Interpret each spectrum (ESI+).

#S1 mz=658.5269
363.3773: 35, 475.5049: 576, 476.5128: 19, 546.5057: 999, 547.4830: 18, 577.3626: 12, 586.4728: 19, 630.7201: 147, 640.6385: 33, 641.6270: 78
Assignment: Reads as inorganic or metal-containing ion. Confidence 0.65. Retention 39.9 min.

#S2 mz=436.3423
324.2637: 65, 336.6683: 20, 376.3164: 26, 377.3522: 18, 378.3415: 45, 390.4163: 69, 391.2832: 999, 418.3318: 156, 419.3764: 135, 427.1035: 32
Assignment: Ion formula probably C26H46NO4+. Confidence 0.87. Retention 39.6 min.
Peak assignments: 391.2832: C24H39O4+ (C2H7N lost) | 418.3318: C26H44NO3+ (H2O lost)

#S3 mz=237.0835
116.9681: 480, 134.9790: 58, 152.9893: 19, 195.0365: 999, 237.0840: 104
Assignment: Reads as calcium adduct ion (CaC8H21O3S+). Confidence 0.93. Retention 40.2 min.

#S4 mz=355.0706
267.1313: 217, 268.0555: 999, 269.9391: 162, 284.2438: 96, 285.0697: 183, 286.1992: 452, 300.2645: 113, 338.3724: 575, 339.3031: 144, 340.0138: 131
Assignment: Reads as siloxane background ion. This scan alone may not settle the call. Confidence 0.93. Retention 40.0 min.

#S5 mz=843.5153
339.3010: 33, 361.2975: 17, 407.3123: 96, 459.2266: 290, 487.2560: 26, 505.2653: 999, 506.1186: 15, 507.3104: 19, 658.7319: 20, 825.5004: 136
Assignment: Ion formula probably C46H77NaO10P+. This scan alone may not settle the call. Retention 40.6 min.

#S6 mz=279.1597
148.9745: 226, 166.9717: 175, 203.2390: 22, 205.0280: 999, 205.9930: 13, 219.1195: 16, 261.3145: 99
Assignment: Ion formula C16H23O4+; adduct and structure open. This scan alone may not settle the call. Much of the strong signal is not assigned to this ion. Retention 41.3 min.

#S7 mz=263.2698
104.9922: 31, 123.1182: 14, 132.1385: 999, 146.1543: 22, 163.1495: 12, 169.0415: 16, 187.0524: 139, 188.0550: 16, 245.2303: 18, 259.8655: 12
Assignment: Ion formula probably C14H35N2O2+. Confidence 0.74. Retention 40.2 min.
Peak assignments: 132.1385: C7H18NO+

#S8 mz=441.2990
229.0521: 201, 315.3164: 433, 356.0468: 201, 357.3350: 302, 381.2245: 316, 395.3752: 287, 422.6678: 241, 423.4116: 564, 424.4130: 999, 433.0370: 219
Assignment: Ion formula probably C26H42NaO4+. This ion alone may not settle the call. Much of the strong signal is not assigned to this ion. Retention 40.1 min.

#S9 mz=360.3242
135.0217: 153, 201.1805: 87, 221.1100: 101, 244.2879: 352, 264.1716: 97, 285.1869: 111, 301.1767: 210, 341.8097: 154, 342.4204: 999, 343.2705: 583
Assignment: Ion formula C22H43NNaO+; adduct and structure open. This ion alone may not settle the call. Much of the strong signal is not assigned to this ion. Retention 39.6 min.

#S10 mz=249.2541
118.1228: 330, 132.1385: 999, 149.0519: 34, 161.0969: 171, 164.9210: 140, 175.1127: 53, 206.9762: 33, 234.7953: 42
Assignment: Small ions: 132.1385 C7H18NO+, 118.1228 C6H16NO+. Formula: undetermined. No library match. Retention 41.1 min.

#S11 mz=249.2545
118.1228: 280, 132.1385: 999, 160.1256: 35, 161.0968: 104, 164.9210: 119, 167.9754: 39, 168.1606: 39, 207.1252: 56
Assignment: Small ions: 132.1385 C7H18NO+, 118.1228 C6H16NO+. Formula: undetermined. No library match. Retention 39.4 min.

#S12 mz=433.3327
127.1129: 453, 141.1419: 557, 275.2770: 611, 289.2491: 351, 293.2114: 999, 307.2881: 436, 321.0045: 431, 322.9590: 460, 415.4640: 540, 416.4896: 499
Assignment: Ion formula probably C27H45O4+. Much of the strong signal is not assigned to this ion. Retention 39.5 min.

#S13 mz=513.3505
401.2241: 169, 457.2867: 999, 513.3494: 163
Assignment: Ion formula probably C32H50O3P+. Confidence 0.72. Retention 41.1 min.
Peak assignments: 401.2241: C24H34O3P+ | 457.2867: C28H42O3P+ (C4H8 lost) | 513.3494: C32H50O3P+ (precursor)
Candidates for C32H49O3P [M+H]+, with the chance of each: CC(C)COp1oc2c(C(C)(C)C)cc(C(C)(C)C)cc2c2cc(C(C)(C)C)cc(C(C)(C)C)c2o1: 12% | CCCCOp1oc2c(C(C)(C)C)cc(C(C)(C)C)cc2c2cc(C(C)(C)C)cc(C(C)(C)C)c2o1 (in silico): 8% | CC(C)COp1oc2c(CC(C)C)cc(CC(C)C)cc2c2cc(CC(C)C)cc(CC(C)C)c2o1: 4% | other: 76%

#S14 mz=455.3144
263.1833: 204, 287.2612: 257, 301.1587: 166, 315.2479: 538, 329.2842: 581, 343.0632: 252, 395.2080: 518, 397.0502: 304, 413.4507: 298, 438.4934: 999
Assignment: Ion formula probably C27H44NaO4+. This scan alone may not settle the call. Much of the strong signal is not assigned to this ion. Retention 40.1 min.

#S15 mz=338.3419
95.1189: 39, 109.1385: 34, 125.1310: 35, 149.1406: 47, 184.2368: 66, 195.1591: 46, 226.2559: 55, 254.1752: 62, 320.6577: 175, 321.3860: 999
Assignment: Ion formula C22H44NO+; adduct and structure open. This scan alone may not settle the call. Much of the strong signal is not assigned to this ion. Retention 40.7 min.

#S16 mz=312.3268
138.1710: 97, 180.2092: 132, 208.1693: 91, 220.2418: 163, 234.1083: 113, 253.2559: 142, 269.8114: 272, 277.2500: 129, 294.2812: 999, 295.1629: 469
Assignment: Ion formula C20H42NO+; adduct and structure open. This scan alone may not settle the call. Much of the strong signal is not assigned to this ion. Retention 39.8 min.

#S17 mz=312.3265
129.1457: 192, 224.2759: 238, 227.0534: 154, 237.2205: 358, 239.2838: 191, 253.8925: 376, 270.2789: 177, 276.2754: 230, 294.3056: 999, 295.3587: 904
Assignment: Ion formula probably C20H42NO+. Much of the strong signal is not assigned to this ion. Retention 40.9 min.

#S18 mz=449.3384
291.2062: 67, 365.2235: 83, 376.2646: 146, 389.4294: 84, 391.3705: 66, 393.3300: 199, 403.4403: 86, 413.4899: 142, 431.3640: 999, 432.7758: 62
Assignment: Ion formula probably C26H45N2O4+. This scan alone may not settle the call. Much of the strong signal is not assigned to this ion. Retention 40.1 min.

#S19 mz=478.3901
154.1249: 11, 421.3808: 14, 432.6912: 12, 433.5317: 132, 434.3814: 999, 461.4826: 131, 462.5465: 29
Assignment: Ion formula probably C29H52NO4+. Much of the strong signal is not assigned to this ion. Retention 40.9 min.

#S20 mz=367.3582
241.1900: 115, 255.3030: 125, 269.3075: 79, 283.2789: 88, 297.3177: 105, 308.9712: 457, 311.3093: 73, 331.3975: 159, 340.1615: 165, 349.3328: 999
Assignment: Ion formula probably C24H47O2+. This scan alone may not settle the call. Much of the strong signal is not assigned to this ion. Retention 39.4 min.

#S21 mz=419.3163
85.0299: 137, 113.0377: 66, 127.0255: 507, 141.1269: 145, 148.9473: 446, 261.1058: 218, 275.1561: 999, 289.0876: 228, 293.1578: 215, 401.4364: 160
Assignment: Ion formula C26H43O4+; adduct and structure open. This scan alone may not settle the call. Much of the strong signal is not assigned to this ion. Retention 40.3 min.

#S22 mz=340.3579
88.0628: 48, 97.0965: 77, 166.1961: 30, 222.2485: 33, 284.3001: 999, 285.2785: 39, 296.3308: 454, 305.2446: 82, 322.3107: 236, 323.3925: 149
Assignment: Ion formula probably C22H46NO+. Much of the strong signal is not assigned to this ion. Retention 40.0 min.

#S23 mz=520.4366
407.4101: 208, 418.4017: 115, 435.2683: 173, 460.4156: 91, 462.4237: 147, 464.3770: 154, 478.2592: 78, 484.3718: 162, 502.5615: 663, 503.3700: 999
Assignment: Ion formula probably C32H58NO4+. This scan alone may not settle the call. Much of the strong signal is not assigned to this ion. Retention 40.9 min.

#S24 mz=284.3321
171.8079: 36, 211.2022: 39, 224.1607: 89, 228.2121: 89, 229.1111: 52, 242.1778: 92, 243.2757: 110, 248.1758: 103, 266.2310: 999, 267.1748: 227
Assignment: Ion formula probably C19H42N+. Much of the strong signal is not assigned to this ion. Retention 39.6 min.

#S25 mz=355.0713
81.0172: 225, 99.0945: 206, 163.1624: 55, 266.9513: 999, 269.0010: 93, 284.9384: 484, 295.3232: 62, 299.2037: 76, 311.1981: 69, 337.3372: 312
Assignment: Reads as siloxane background ion. This scan alone may not settle the call. Confidence 0.93. Retention 40.4 min.

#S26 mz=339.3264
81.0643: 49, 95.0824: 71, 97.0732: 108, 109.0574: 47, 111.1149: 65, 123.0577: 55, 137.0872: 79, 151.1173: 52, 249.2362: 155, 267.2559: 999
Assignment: Ion formula probably C22H43O2+. Much of the strong signal is not assigned to this ion. Retention 40.2 min.

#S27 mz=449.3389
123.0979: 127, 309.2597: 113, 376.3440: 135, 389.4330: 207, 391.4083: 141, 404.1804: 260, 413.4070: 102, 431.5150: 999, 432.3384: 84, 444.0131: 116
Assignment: Ion formula probably C26H45N2O4+. This scan alone may not settle the call. Much of the strong signal is not assigned to this ion. Retention 41.2 min.

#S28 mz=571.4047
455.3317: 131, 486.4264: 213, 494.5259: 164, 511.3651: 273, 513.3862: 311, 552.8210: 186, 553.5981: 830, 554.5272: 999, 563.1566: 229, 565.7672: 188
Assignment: Ion formula probably C35H56ClN2O2+. This scan alone may not settle the call. Much of the strong signal is not assigned to this ion. Retention 41.3 min.

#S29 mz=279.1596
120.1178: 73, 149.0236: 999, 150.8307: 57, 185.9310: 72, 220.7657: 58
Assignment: C16H23O4+; most likely C16H22O4 as [M+H]+. No structure assigned. Likely class: Benzene and substituted derivatives. Confidence 0.78. Retention 40.3 min.
Peak assignments: 149.0236: C8H5O3+
Candidates for C16H22O4 [M+H]+, with the chance of each: Diisobutyl phthalate, CC(C)COC(=O)c1ccccc1C(=O)OCC(C)C: 30% | Octyl hydrogen phthalate, CCCCCCCCOC(=O)c1ccccc1C(=O)O: 7% | Dibutyl phthalate, CCCCOC(=O)c1ccccc1C(=O)OCCCC: 6% | other: 57%

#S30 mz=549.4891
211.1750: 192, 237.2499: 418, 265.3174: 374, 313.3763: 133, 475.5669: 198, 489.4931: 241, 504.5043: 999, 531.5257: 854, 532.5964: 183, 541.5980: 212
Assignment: Ion formula C35H65O4+; adduct and structure open. This scan alone may not settle the call. Much of the strong signal is not assigned to this ion. Retention 40.8 min.

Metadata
Species: Homo sapiens
Instrument: LTQ Orbitrap Velos
Study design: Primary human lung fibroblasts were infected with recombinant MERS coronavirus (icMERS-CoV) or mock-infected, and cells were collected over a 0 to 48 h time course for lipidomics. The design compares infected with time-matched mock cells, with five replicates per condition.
Material: primary lung fibroblasts
Method: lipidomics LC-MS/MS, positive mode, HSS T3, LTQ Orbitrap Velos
Treatment: icMERS-CoV infection
Time: 12 h
Project: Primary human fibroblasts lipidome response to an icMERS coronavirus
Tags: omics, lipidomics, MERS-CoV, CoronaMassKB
